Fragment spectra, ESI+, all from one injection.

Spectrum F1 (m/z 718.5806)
557.5308=43.90
556.5298=100.00 "C34H70NO4+ (C6H10O5 lost)"
539.5218=21.66
538.5178=47.12 "C34H68NO3+ (C6H12O6 lost)"
414.3033=12.45
284.2946=43.68 "C18H38NO+"
272.2572=18.55 "C16H34NO2+"
267.2877=14.28
266.2851=38.82 "C18H36N+"
254.2850=11.19 "C17H36N+"
Identity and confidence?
Tentatively the lipid HexCer 34:0;O3 (C40H79NO9, [M+H]+). Observed at 12.2 min.

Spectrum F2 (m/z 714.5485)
697.5395=18.53
696.5405=42.97 "C40H74NO8+ (H2O lost)"
534.4857=32.98 "C34H64NO3+ (C6H12O6 lost)"
517.4789=16.86
516.4779=24.44 "C34H62NO2+ (C6H14O7 lost)"
306.2801=21.41 "C20H36NO+"
280.2647=17.74
263.2536=23.17
262.2525=100.00 "C18H32N+"
250.2551=15.89
What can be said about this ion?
Tentatively the lipid HexCer 34:2;O3 (C40H75NO9, [M+H]+). Observed at 11.5 min.

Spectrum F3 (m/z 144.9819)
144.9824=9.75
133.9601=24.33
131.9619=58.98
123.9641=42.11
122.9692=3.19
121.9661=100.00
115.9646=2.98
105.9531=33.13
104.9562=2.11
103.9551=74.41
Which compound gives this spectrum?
Reads as inorganic or metal-containing ion. Observed at 13.7 min.

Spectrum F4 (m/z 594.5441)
578.5075=7.06
310.3135=9.20
298.2811=19.52
297.2776=100.00 "C19H37O2+"
265.2521=22.35 "C18H33O+"
263.2388=10.10
248.2447=16.26
135.1189=8.58
123.1189=7.68
121.1013=13.07 "C9H13+"
Annotation?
Likely formula C37H68O4 ([M+NH4]+, ion C37H72NO4+). Another ion of the same compound would help confirm this. Observed at 11.3 min.

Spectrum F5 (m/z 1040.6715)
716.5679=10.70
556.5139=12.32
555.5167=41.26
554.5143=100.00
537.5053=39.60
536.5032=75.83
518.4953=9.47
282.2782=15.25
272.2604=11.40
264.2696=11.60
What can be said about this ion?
Tentative composition C52H98NO19+. Much of the strong signal is not assigned to this ion. Observed at 10.6 min.

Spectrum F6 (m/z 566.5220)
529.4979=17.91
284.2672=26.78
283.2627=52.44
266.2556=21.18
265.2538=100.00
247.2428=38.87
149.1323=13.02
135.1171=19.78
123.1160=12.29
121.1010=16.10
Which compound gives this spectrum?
Tentative composition C36H69O4+. The selected precursor is its M+1 isotope peak. Observed at 11.8 min.

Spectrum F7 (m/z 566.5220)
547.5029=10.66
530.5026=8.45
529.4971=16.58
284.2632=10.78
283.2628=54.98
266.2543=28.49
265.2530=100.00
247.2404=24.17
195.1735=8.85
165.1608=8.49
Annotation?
Tentative composition C36H69O4+. The selected precursor is its M+1 isotope peak. Observed at 11.9 min.

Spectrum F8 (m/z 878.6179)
556.5188=8.09
555.5167=31.84
554.5132=100.00 "C34H68NO4+"
538.5037=6.90
537.5043=17.68
536.5021=46.04 "C34H66NO3+"
282.2791=22.31 "C18H36NO+"
272.2575=15.01 "C16H34NO2+"
264.2681=13.67 "C18H34N+"
247.2451=4.92
Best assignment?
Tentatively the lipid Hex2Cer 34:1;O3 (C46H87NO14, [M+H]+). Observed at 11.0 min.

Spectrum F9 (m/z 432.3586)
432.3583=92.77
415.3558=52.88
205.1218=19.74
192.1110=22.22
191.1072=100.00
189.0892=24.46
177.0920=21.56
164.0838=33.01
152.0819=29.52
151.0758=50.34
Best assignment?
Formula candidates: C26H46N3O2+ 0.75. The first would be C26H45N3O2 as [M+H]+. If C26H46N3O2+: peaks explained: 205.1218 C13H17O2+, 191.1072 C12H15O2+, 152.0819 C7H10N3O+, 151.0758 C9H11O2+. Observed at 11.3 min.

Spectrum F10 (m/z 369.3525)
369.3518=100.00 "precursor"
243.2101=13.54 "C18H27+ (C9H18 lost)"
175.1511=15.83
162.1375=12.71
161.1323=36.47 "C12H17+"
149.1326=10.75 "C11H17+"
147.1169=39.33 "C11H15+"
137.1301=9.02
135.1156=17.90
133.1023=13.68
Identity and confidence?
Composition C27H45+; not identified further. This scan alone may not settle the call. Observed at 13.1 min.

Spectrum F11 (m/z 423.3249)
423.3252=22.31 "precursor"
273.1862=10.17
205.1213=39.87 "C13H17O2+"
191.1058=10.48 "C12H15O2+"
166.0951=13.45
165.0910=100.00 "C10H13O2+"
149.1312=13.64
137.0958=20.83 "C9H13O+"
135.1202=11.29
121.1023=17.86
Which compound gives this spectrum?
Likely formula C29H42O2 ([M+H]+, ion C29H43O2+). This scan alone may not settle the call. Observed at 11.7 min.
Chance of each structure: CC(C)=CCCC(C)=CC=CC(C)=CCCC1(C)CCc2c(C)c(O)c(C)c(C)c2O1 as [M+H]+ (15%); Vatiquinone, CC(C)=CCCC(C)=CCCC(C)=CCCC(C)(O)CCC1=C(C)C(=O)C(C)=C(C)C1=O as [M+H-H2O]+ (14%); none of these (71%)

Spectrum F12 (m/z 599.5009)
599.5007=100.00 "precursor"
597.4885=1.20
596.3964=1.58
303.2311=3.56 "C20H31O2+"
299.2896=1.98
297.2784=1.98 "C19H37O2+"
283.2565=1.69
259.2420=1.15 "C19H31+"
124.0873=1.64
What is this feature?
Likely formula C37H68O4 ([M+Na]+, ion C37H68NaO4+). This scan alone may not settle the call. Observed at 11.9 min.
Chance of each structure for C37H68O4 [M+Na]+: CCCCCC=CCC=CCCCCCCCC(=O)OC(C)COC(=O)CCCCCCCCCCCCCCC (11%); [(Z)-octadec-9-enoyl]oxymethyl (Z)-octadec-9-enoate, CCCCCCCCC=CCCCCCCCC(=O)OCOC(=O)CCCCCCCC=CCCCCCCCC (3%); 3-hexadecanoyloxypropyl (9Z,12Z)-octadeca-9,12-dienoate, CCCCCC=CCC=CCCCCCCCC(=O)OCCCOC(=O)CCCCCCCCCCCCCCC (3%); none of these (83%)

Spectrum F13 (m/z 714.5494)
697.5441=19.70
696.5414=46.92 "C40H74NO8+ (H2O lost)"
535.4908=26.81
534.4854=48.12 "C34H64NO3+ (C6H12O6 lost)"
415.3038=39.01
414.3014=92.92
306.2761=18.85
263.2563=29.74
262.2534=100.00 "C18H32N+"
250.2547=17.32
Identity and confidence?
Tentatively the lipid HexCer 34:2;O3 (C40H75NO9, [M+H]+). Observed at 11.4 min.

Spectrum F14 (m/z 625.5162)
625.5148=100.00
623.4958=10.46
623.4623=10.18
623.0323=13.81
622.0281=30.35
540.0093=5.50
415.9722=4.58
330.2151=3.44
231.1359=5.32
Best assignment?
Tentative composition C39H70NaO4+. Another ion of the same compound would help confirm this. Observed at 12.6 min.

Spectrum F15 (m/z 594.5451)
578.4770=6.35
577.4860=7.31
298.2802=17.98
297.2782=100.00 "C19H37O2+"
265.2505=20.01
263.2363=7.31 "C18H31O+"
247.2423=10.94 "C18H31+"
149.1350=8.48
139.1131=6.77
111.0806=6.99 "C7H11O+"
Identity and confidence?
Likely formula C37H68O4 ([M+NH4]+, ion C37H72NO4+). Another ion of the same compound would help confirm this. Observed at 11.3 min.

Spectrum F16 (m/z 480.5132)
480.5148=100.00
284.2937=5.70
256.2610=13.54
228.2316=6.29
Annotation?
Composition C32H66NO+; not identified further. Observed at 11.0 min.

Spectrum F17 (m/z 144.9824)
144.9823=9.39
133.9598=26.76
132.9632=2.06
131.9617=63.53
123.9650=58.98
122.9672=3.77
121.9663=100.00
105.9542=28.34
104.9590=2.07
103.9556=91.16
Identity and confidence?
Reads as inorganic or metal-containing ion. Observed at 10.6 min.

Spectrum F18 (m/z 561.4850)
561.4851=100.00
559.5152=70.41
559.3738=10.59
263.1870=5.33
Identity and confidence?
Composition C34H66NaO4+; not identified further. Another ion of the same compound would help confirm this. Observed at 12.7 min.

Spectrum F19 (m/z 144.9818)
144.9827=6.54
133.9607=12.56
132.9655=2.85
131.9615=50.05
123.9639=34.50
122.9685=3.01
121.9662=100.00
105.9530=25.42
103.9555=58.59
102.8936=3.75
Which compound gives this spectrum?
Reads as inorganic or metal-containing ion. Observed at 13.7 min.

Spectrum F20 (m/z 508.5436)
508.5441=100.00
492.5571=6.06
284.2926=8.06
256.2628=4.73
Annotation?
Tentative composition C34H70NO+. Observed at 11.9 min.

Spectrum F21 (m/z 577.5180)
575.4938=20.98
574.4919=27.61
557.4575=12.76
298.2802=19.78
297.2800=100.00 "C19H37O2+"
265.2536=39.06 "C18H33O+"
247.2418=20.34 "C18H31+"
149.1323=14.61 "C11H17+"
135.1176=15.01 "C10H15+"
121.0997=13.96
Which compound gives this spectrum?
Tentative composition C37H69O4+. Another ion of the same compound would help confirm this. Observed at 11.3 min.

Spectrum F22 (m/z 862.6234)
845.6160=9.72
844.6121=10.05 "C46H86NO12+ (H2O lost)"
538.5168=15.56 "C34H68NO3+"
522.5105=10.78
521.5102=15.97
520.5071=34.11 "C34H66NO2+"
282.2785=13.29 "C18H36NO+"
264.2669=100.00 "C18H34N+"
252.2723=12.89
166.1254=10.78
Annotation?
Tentatively the lipid Hex2Cer 34:1;O2 (C46H87NO13, [M+H]+). Observed at 11.6 min.

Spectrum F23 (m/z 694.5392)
416.3087=9.60
415.3039=34.99
414.3011=100.00 "C26H40NO3+"
339.2659=16.77 "C24H35O+"
321.2573=14.28 "C24H33+"
215.1799=20.59 "C16H23+"
201.1622=24.58
161.1330=10.41 "C12H17+"
149.1308=9.31
135.1163=13.48 "C10H15+"
Identity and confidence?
[M+H-H2O]+ of C44H73NO6; a weak lead is CCCCCC=CCC=CCCCCCCCC(=O)OC1CCC2(C)C(CCC3C2CC(O)C2(C)C(C(C)CCC(=O)NCC(=O)O)CCC32)C1 or something close to it. Observed at 12.3 min.
Chance of each structure for C44H73NO6 [M+H-H2O]+: CCCCCC=CCC=CCCCCCCCC(=O)OC1CCC2(C)C(CCC3C2CC(O)C2(C)C(C(C)CCC(=O)NCC(=O)O)CCC32)C1 (55%); none of these (45%)

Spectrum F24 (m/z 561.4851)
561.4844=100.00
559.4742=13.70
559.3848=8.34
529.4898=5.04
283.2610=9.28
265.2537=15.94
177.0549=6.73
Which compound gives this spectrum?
Composition C34H66NaO4+; not identified further. Another ion of the same compound would help confirm this. Observed at 11.8 min.

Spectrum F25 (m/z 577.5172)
575.5035=19.65
298.2823=16.21
297.2784=100.00 "C19H37O2+"
266.2551=14.84
265.2521=42.70 "C18H33O+"
263.2362=15.16 "C18H31O+"
247.2401=31.69
149.1333=16.88
135.1157=18.46 "C10H15+"
109.1000=11.45
What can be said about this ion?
Tentative composition C37H69O4+. Another ion of the same compound would help confirm this. Observed at 11.4 min.

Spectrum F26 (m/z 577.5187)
574.4781=10.05
298.2805=15.52
297.2790=100.00 "C19H37O2+"
266.2567=13.75
265.2527=44.65 "C18H33O+"
263.2364=10.81 "C18H31O+"
248.2440=7.17
247.2434=36.55
163.1482=13.81 "C12H19+"
149.1321=10.69 "C11H17+"
What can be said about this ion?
Composition C37H69O4+; not identified further. This scan alone may not settle the call. Observed at 12.4 min.

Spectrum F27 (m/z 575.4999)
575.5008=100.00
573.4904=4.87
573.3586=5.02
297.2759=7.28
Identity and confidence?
Tentative composition C35H68NaO4+. This scan alone may not settle the call. Observed at 13.4 min.

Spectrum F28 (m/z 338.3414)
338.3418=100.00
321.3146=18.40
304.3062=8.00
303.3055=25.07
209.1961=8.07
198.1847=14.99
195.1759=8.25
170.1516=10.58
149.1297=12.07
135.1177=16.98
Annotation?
Tentatively the lipid FA 22:1 amide (C22H43NO, [M+H]+). Observed at 11.1 min.

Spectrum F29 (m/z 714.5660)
416.3082=8.16
415.3039=28.93
414.3007=100.00 "C26H40NO3+"
339.2642=22.66
321.2567=10.59 "C24H33+"
229.1942=9.31 "C17H25+"
229.1553=9.77
215.1795=9.26 "C16H23+"
211.1473=7.38 "C16H19+"
135.1173=6.92 "C10H15+"
What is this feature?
Likely formula C44H75NO6 ([M+H]+, ion C44H76NO6+). Likely class: Steroids and steroid derivatives. Observed at 13.1 min.
Chance of each structure for C44H75NO6 [M+H]+: CCCCCCCCC=CCCCCCCCC(=O)OC1CCC2(C)C(CCC3C2CC(O)C2(C)C(C(C)CCC(=O)NCC(=O)O)CCC32)C1 (in silico) (14%); none of these (86%)

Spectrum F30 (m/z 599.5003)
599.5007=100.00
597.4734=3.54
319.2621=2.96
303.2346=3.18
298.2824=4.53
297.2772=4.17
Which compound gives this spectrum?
Tentative composition C39H67O4+. This scan alone may not settle the call. Observed at 11.4 min.

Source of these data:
Source: Homo sapiens
Mass spectrometer: maXis
Study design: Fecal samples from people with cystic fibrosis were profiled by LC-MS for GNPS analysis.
Clinical group: cystic fibrosis
Material: feces
Study: CF Fecal study
Accession: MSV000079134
